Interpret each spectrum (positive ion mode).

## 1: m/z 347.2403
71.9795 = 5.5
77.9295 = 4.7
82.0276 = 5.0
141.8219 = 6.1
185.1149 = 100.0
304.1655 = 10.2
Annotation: Composition C16H36NaO6+; not identified further. A better scan would help confirm this. Estimated probability 0.96. It comes off at 1335 s.
Assigned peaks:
m/z 185.1149 C8H18NaO3+ loss of C8H18O3

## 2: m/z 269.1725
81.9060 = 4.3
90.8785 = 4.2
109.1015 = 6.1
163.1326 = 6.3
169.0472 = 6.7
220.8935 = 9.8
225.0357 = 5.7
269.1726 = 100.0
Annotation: Ion formula probably C13H26NaO4+. It comes off at 1436 s.

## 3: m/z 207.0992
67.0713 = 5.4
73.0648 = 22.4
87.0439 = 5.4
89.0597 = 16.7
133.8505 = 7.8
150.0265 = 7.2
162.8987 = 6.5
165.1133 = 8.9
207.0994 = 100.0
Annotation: Fragments with one fitting formula: 89.0597 C4H9O2+, 87.0439 C4H7O2+, 73.0648 C4H9O+. It comes off at 1441 s.

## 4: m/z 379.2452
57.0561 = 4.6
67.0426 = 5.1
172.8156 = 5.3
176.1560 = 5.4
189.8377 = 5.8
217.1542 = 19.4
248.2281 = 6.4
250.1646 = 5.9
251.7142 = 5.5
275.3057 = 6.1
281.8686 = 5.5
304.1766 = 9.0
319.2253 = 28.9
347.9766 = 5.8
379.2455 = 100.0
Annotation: Ion formula probably C20H36NaO5+. May be an in-source fragment. It comes off at 1347 s.

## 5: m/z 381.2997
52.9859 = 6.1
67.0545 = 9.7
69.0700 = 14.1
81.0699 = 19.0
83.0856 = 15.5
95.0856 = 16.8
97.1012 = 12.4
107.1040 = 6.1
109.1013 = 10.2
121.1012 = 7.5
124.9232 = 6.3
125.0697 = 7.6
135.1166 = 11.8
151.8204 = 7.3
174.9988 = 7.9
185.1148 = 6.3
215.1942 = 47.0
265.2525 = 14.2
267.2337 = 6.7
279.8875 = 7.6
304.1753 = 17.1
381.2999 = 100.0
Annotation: Fragments with one fitting formula: 135.1166 C10H15+, 121.1012 C9H13+, 109.1013 C8H13+, 97.1012 C7H13+, 95.0856 C7H11+, 83.0856 C6H11+, 81.0699 C6H9+, 69.0700 C5H9+, 67.0545 C5H7+. It comes off at 1394 s.

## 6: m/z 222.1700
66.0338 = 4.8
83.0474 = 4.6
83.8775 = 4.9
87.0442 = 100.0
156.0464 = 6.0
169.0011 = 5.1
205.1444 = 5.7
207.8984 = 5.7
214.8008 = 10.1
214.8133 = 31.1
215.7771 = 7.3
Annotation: Ion formula probably C10H24NO4+. Estimated probability 0.86. It comes off at 1329 s.
Assigned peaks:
m/z 205.1444 C10H21O4+ loss of NH3
m/z 87.0442 C4H7O2+ loss of C6H17NO2
m/z 66.0338 C4H4N+ loss of C6H20O4

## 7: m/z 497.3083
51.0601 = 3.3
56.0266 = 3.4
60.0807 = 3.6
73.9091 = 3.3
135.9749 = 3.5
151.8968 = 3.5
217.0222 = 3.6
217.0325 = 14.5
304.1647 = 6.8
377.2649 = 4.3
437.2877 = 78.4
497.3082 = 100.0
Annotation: Ion formula probably C25H46NaO8+. Estimated probability 0.88. It comes off at 1358 s.
Assigned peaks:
m/z 497.3082 precursor
m/z 437.2877 C23H42NaO6+ loss of C2H4O2
m/z 217.0325 C6H10NaO7+

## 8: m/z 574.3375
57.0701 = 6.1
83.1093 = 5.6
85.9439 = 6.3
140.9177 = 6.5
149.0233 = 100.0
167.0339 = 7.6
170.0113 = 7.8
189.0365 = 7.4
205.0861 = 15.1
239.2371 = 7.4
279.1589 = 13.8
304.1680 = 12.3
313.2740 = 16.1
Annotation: [2M+NH4]+ of C16H22O4; a weak lead is Dibutyl phthalate, CCCCOC(=O)c1ccccc1C(=O)OCCCC or something close to it. Another ion of the same compound would help confirm this. Estimated probability 0.51. It comes off at 1331 s.
Assigned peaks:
m/z 313.2740 C19H37O3+
m/z 304.1680 C18H24O4+•
m/z 279.1589 C16H23O4+
m/z 239.2371 C16H31O+
m/z 205.0861 C12H13O3+
m/z 167.0339 C8H7O4+
m/z 149.0233 C8H5O3+
m/z 57.0701 C4H9+

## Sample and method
MS platform: Q Exactive HF
Run type: blank
Method: positive mode LC-MS/MS, Q Exactive HF
Dataset: DOM Interlab-LCMS 2021 - Lab24
Keywords: InterLab Study, DOM
MassIVE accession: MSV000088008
